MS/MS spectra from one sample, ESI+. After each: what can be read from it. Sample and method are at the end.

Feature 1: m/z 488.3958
{57.0708, 5341}[C4H9+]  {59.0612, 554}  {67.0550, 586}[C5H7+]  {91.9293, 595}  {109.1019, 1194}[C8H13+]  {127.1121, 3977}[C8H15O+]  {327.2535, 9999}[C19H35O4+]  {328.2567, 1611}
ID: Best ion formula, uncertain: C27H54NO6+. RT 8.7 min.

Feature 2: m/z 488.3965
{57.0708, 5200}[C4H9+]  {59.0612, 285}  {67.0551, 536}[C5H7+]  {109.1017, 1209}[C8H13+]  {127.1121, 4765}[C8H15O+]  {128.1156, 312}  {327.2535, 9999}[C19H35O4+]  {328.2571, 1632}
ID: Best ion formula, uncertain: C27H54NO6+. RT 8.4 min.

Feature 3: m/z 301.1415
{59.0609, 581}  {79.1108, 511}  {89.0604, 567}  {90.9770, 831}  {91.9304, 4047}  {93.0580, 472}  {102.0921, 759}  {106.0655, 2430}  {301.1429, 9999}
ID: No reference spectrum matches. Formula: undetermined. By mass alone: 106.0655 C7H8N+, 89.0604 C4H9O2+, 59.0609 C2H7N2+. RT 8.4 min.

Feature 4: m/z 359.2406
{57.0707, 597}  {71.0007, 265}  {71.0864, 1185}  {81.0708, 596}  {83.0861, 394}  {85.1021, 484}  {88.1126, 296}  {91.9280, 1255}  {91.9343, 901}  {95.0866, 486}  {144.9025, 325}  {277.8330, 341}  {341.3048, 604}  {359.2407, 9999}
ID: The ion is C17H36NaO6+. This ion alone may not settle the call. RT 8.6 min.

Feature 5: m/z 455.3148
{57.0706, 428}[C4H9+]  {59.0612, 767}  {71.0864, 502}[C5H11+]  {85.1019, 471}[C6H13+]  {88.1129, 503}  {91.9293, 648}  {101.0603, 1759}[C5H9O2+]  {111.0442, 507}[C6H7O2+]  {147.0659, 536}[C6H11O4+]  {301.1396, 586}  {413.2664, 9999}[C24H38NaO4+ (C3H6 lost)]  {414.2698, 7797}  {415.2745, 550}  {455.3113, 3620}[C27H44NaO4+ precursor]
ID: Best ion formula, uncertain: C27H44NaO4+. RT 8.8 min.
Structure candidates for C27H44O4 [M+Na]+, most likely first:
1-O-hexadecyl 2-O-propan-2-yl benzene-1,2-dicarboxylate, CCCCCCCCCCCCCCCCOC(=O)c1ccccc1C(=O)OC(C)C 0.29
not listed 0.71

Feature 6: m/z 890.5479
{86.0971, 1953}[C5H12N+]  {125.0001, 1009}  {184.0737, 9999}  {890.5557, 1282}[C47H82NNaO11P+ precursor]
ID: Best ion formula, uncertain: C47H82NNaO11P+. This ion alone may not settle the call. RT 8.4 min.

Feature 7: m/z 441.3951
{57.0709, 3723}[C4H9+]  {59.0613, 9999}  {71.0863, 4409}[C5H11+]  {83.0501, 518}[C5H7O+]  {85.1020, 1067}[C6H13+]  {88.1129, 556}  {91.9297, 626}  {101.0603, 3015}[C5H9O2+]  {111.0446, 2306}[C6H7O2+]  {123.8602, 690}  {129.0549, 2890}[C6H9O3+]  {147.0659, 2018}[C6H11O4+]  {278.0657, 485}  {311.2567, 788}
ID: Ion C27H53O4+, likely [M+H]+ of C27H52O4; structure open. Class: Fatty Acyls. RT 8.5 min.
Structure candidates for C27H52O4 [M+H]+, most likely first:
CCCCCCCCCCCCCOC(=O)CCCCC(=O)OCCCCCCCC (in silico) 0.14
not listed 0.86

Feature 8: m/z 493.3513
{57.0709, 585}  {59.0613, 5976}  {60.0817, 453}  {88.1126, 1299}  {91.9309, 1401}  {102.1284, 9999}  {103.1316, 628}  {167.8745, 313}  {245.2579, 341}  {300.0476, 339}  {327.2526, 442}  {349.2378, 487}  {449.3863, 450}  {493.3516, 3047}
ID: The ion is C27H50NaO6+. A better scan would help confirm this. Some main peaks are unassigned, so the spectrum may be mixed. RT 8.7 min.

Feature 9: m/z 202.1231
{145.0889, 139}  {173.0837, 137}  {174.0916, 4465}[C11H12NO+ (C2H4 lost)]  {175.0950, 424}  {202.1229, 9999}[C13H16NO+ precursor]
ID: Tentatively 6-ethoxy-2,4-dimethylquinoline, CCOc1ccc2nc(C)cc(C)c2c1 (C13H15NO, [M+H]+). Class: Quinolines and derivatives. RT 8.8 min.
Structure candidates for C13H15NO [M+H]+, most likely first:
6-ethoxy-2,4-dimethylquinoline, CCOc1ccc2nc(C)cc(C)c2c1 0.67
not listed 0.33

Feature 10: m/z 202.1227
{102.0919, 93}  {145.0887, 149}  {173.0835, 161}  {174.0916, 4357}[C11H12NO+ (C2H4 lost)]  {175.0951, 421}  {202.1230, 9999}[C13H16NO+ precursor]
ID: Tentatively 6-ethoxy-2,4-dimethylquinoline, CCOc1ccc2nc(C)cc(C)c2c1 (C13H15NO, [M+H]+). Class: Quinolines and derivatives. RT 8.6 min.
Structure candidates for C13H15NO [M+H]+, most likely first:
6-ethoxy-2,4-dimethylquinoline, CCOc1ccc2nc(C)cc(C)c2c1 0.67
not listed 0.33

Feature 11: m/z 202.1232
{102.0921, 115}  {145.0887, 125}  {173.0839, 159}  {174.0916, 4194}[C11H12NO+ (C2H4 lost)]  {175.0951, 371}  {202.1229, 9999}[C13H16NO+ precursor]
ID: Tentatively 6-ethoxy-2,4-dimethylquinoline, CCOc1ccc2nc(C)cc(C)c2c1 (C13H15NO, [M+H]+). RT 8.3 min.
Structure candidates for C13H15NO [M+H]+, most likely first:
6-ethoxy-2,4-dimethylquinoline, CCOc1ccc2nc(C)cc(C)c2c1 0.67
not listed 0.33

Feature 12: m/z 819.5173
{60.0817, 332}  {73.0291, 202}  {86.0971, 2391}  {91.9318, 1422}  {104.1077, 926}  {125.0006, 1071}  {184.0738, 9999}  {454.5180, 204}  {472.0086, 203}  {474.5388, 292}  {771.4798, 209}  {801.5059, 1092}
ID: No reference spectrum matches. Formula: undetermined. By mass alone: 104.1077 C5H14NO+, 86.0971 C5H12N+. RT 8.6 min.

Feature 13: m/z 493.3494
{54.9286, 82}  {57.0708, 1936}[C4H9+]  {67.0549, 260}[C5H7+]  {91.9317, 123}  {102.1285, 327}  {109.1018, 379}[C8H13+]  {127.1121, 2055}[C8H15O+]  {128.1159, 92}  {327.2151, 69}  {327.2532, 1913}  {328.2569, 289}  {349.2350, 1415}[C19H34NaO4+]  {350.2401, 118}  {493.3510, 9999}[C27H50NaO6+ precursor]
ID: Best ion formula, uncertain: C27H50NaO6+. RT 8.6 min.

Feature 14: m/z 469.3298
{57.0706, 838}[C4H9+]  {59.0613, 726}  {71.0864, 1137}[C5H11+]  {85.1019, 787}[C6H13+]  {91.9325, 770}  {101.0601, 430}[C5H9O2+]  {111.0446, 319}[C6H7O2+]  {129.0551, 304}[C6H9O3+]  {147.0651, 259}[C6H11O4+]  {311.2961, 383}[C20H39O2+]  {312.2987, 276}  {329.1747, 281}[C18H26NaO4+]  {368.3532, 835}  {469.3298, 9999}[C28H46NaO4+ precursor]
ID: Best ion formula, uncertain: C28H46NaO4+. This ion alone may not settle the call. RT 8.6 min.

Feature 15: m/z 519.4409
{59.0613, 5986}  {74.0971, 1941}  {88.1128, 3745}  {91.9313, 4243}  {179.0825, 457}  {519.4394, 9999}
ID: Best ion formula, uncertain: C31H60NaO4+. This ion alone may not settle the call. Some main peaks are unassigned, so the spectrum may be mixed. RT 8.8 min.

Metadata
Instrument: Q-Exactive
Preparation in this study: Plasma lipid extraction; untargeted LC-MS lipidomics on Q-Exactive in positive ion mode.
Run type: pooled QC
Title: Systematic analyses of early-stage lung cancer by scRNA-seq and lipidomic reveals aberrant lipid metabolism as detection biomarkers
